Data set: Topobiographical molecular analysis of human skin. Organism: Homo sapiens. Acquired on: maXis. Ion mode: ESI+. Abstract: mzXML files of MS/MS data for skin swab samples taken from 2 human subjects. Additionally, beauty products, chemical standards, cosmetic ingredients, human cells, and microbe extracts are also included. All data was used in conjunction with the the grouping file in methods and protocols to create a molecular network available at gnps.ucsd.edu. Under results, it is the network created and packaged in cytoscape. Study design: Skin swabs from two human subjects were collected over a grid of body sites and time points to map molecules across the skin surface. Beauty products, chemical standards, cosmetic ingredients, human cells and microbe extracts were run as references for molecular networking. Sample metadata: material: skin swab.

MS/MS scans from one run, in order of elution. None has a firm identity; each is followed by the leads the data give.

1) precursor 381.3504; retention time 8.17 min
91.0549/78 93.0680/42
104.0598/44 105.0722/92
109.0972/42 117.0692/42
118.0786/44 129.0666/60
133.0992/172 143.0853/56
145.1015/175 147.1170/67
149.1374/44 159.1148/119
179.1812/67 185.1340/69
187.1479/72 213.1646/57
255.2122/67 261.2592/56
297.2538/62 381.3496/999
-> Tentative composition C28H45+. (p = 0.65).
Possible structures for C28H44 [M+H]+ (probability): C=C(CCC(C)C1CCC2C3CC=C4C=CCCC4(C)C3CCC12C)C(C)C 0.14 | CC(C)C(C)C=CC(C)C1CCC2C3=CCC4CC=CCC4(C)C3CCC21C 0.09 | CC(C)C(C)C=CC(C)C1CC=C2C3=CCC4CCCCC4(C)C3CCC21C 0.05 | CC(C)C(C)CCC(C)C1CCC2C3C=CC4=CC=CCC4(C)C3CCC12C 0.04 | other 0.68
Fragment ions: 381.3496: C28H45+ precursor | 297.2538: C22H33+ | 261.2592: C19H33+ | 255.2122: C19H27+ | 213.1646: C16H21+ | 187.1479: C14H19+ | 159.1148: C12H15+ | 147.1170: C11H15+ | 145.1015: C11H13+ | 143.0853: C11H11+ | 133.0992: C10H13+ | 117.0692: C9H9+ | 93.0680: C7H9+ | 91.0549: C7H7+

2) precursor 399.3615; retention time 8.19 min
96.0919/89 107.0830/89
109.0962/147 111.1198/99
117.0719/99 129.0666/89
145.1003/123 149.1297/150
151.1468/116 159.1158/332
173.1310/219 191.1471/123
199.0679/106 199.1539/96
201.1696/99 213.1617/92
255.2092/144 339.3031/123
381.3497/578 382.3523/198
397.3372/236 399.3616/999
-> Composition C28H47O+; not identified further.

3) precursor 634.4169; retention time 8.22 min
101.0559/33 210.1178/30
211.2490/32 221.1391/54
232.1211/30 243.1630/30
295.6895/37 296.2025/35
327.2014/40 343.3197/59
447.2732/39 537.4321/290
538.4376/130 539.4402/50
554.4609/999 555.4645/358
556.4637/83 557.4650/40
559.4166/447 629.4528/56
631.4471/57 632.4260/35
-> Ion C29H64NO11S+, likely [M+NH4]+ of C29H60O11S; structure open.

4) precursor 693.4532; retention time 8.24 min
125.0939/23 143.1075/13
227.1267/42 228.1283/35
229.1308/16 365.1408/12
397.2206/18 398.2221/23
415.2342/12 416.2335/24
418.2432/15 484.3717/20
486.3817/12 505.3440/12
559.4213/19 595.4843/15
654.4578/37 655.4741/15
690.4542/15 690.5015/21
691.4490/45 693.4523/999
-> Composition C37H66NaO10+; not identified further. This ion alone may not settle the call.

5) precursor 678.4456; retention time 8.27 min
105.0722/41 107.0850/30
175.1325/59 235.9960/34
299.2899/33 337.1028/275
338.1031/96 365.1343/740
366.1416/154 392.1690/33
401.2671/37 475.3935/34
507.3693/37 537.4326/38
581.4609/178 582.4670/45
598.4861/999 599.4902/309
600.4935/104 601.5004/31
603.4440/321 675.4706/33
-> Tentative composition C31H68NO12S+. This ion alone may not settle the call.

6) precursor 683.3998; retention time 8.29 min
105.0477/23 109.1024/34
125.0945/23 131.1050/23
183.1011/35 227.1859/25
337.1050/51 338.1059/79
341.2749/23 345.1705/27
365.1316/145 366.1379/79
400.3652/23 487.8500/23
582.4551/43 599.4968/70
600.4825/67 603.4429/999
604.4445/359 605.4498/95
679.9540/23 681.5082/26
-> Ion C31H64NaO12S+, likely [M+Na]+ of C31H64O12S; structure open. (p = 0.86).
Possible structures for C31H64O12S [M+Na]+ (probability): CCCCCCCCCCCCCCCOCCOCCOCCOCCOCCOCCOCCOCCOS(=O)(=O)O (in silico) 0.19 | other 0.81
Fragment ions: 603.4429: C31H64NaO9+

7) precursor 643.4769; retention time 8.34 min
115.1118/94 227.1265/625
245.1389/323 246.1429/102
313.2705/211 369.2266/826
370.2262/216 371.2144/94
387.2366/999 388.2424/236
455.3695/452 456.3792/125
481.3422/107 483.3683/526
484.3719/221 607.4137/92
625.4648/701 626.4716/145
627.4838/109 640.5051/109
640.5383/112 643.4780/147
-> Tentative composition C36H67O9+.
Fragment ions: 643.4780: C36H67O9+ precursor | 625.4648: C36H65O8+ | 483.3683: C28H51O6+ | 455.3695: C27H51O5+ | 387.2366: C20H35O7+ | 369.2266: C20H33O6+ | 313.2705: C19H37O3+ | 245.1389: C12H21O5+ | 227.1265: C12H19O4+ | 115.1118: C7H15O+

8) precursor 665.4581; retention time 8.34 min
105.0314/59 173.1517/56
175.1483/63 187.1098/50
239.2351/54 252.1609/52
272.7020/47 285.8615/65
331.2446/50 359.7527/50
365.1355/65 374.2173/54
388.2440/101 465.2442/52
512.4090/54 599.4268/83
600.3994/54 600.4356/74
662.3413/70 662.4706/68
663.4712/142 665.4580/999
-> Composition C36H66NaO9+; not identified further. This ion alone may not settle the call. (p = 0.96).
Fragment ions: 665.4580: C36H66NaO9+ precursor | 465.2442: C23H38NaO8+ | 331.2446: C18H35O5+ | 239.2351: C16H31O+ | 175.1483: C13H19+ | 173.1517: C10H21O2+

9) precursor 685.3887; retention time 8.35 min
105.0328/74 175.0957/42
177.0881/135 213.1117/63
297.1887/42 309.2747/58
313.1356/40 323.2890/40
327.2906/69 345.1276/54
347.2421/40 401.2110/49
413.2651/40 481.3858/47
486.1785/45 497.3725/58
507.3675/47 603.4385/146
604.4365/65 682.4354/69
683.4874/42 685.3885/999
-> Ion C37H58NaO10+, likely [M+Na]+ of C37H58O10; structure open. This ion alone may not settle the call. (p = 0.71).
Fragment ions: 685.3885: C37H58NaO10+ precursor | 347.2421: C18H35O6+ | 327.2906: C20H39O3+ | 313.1356: C17H22NaO4+ | 297.1887: C13H29O7+ | 213.1117: C11H17O4+ | 175.0957: C8H15O4+ | 105.0328: C7H5O+

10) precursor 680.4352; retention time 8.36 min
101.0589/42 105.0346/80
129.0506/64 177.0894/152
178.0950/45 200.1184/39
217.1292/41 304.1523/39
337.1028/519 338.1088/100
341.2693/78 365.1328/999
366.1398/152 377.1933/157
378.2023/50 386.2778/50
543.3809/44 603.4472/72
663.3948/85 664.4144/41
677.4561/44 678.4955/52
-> Tentative composition C37H62NO10+. A better scan would help confirm this.

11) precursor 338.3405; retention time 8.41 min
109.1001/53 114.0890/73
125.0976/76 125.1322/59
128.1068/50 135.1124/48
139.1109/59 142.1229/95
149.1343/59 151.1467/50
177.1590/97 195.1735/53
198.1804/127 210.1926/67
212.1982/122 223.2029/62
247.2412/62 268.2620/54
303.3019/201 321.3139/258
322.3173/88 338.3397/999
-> Likely the lipid FA 22:1 amide (C22H43NO, [M+H]+). (p = 0.90).
Fragment ions: 338.3397: C22H44NO+ precursor | 321.3139: C22H41O+ | 303.3019: C22H39+ | 268.2620: C17H34NO+ | 223.2029: C15H27O+ | 212.1982: C13H26NO+ | 195.1735: C13H23O+ | 151.1467: C11H19+ | 142.1229: C8H16NO+ | 139.1109: C9H15O+ | 128.1068: C7H14NO+ | 125.1322: C9H17+ | 114.0890: C6H12NO+ | 109.1001: C8H13+

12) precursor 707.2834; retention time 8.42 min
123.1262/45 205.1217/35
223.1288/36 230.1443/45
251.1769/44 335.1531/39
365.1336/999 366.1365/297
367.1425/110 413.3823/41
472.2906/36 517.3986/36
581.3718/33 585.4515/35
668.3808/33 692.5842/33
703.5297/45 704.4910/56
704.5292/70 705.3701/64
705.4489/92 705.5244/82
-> Tentatively Di(propylene glycol) dibenzoate, CC(COCC(C)OC(=O)c1ccccc1)OC(=O)c1ccccc1 (C20H22O5, [2M+Na]+). This ion alone may not settle the call. (p = 0.50)

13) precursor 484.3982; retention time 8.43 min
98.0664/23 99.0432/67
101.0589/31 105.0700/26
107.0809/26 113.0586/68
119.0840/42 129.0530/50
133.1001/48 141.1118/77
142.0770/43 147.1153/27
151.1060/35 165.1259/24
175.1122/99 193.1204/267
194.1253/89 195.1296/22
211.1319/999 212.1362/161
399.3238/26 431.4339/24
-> Tentative composition C28H54NO5+. (p = 0.69).
Fragment ions: 211.1319: C12H19O3+ | 193.1204: C12H17O2+ | 175.1122: C12H15O+ | 133.1001: C10H13+ | 129.0530: C6H9O3+ | 119.0840: C9H11+ | 113.0586: C6H9O2+ | 99.0432: C5H7O2+

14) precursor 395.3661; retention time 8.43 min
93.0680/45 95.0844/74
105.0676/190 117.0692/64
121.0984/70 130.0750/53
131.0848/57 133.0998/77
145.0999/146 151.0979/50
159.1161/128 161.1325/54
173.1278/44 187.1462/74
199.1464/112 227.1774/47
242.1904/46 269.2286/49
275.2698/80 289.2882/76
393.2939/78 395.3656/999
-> Tentative composition C29H47+. (p = 0.75).
Possible structures for C29H46 [M+H]+ (probability): CCC(CCC(C)C1CCC2C3C=CC4=CC=CCC4(C)C3CCC12C)C(C)C 0.07 | CCC(C=CC(C)C1CCC2C3CC=C4CC=CCC4(C)C3CCC12C)C(C)C 0.06 | CCC(C=CC(C)C1CCC2C3CC=C4C=CCCC4(C)C3CCC12C)C(C)C 0.05 | CC=C(CCC(C)C1CCC2C3CC=C4C=CCCC4(C)C3CCC12C)C(C)C 0.05 | other 0.77
Fragment ions: 395.3656: C29H47+ precursor | 289.2882: C21H37+ | 275.2698: C20H35+ | 227.1774: C17H23+ | 199.1464: C15H19+ | 187.1462: C14H19+ | 161.1325: C12H17+ | 159.1161: C12H15+ | 145.0999: C11H13+ | 133.0998: C10H13+ | 131.0848: C10H11+ | 117.0692: C9H9+ | 105.0676: C8H9+ | 95.0844: C7H11+ | 93.0680: C7H9+

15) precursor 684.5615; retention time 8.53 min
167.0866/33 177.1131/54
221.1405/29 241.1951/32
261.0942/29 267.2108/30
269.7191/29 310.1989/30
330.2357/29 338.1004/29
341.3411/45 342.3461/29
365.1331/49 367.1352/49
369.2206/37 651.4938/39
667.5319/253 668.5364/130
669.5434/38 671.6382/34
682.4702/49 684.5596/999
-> Tentative composition C36H78NO10+. The call may need more than this one scan.
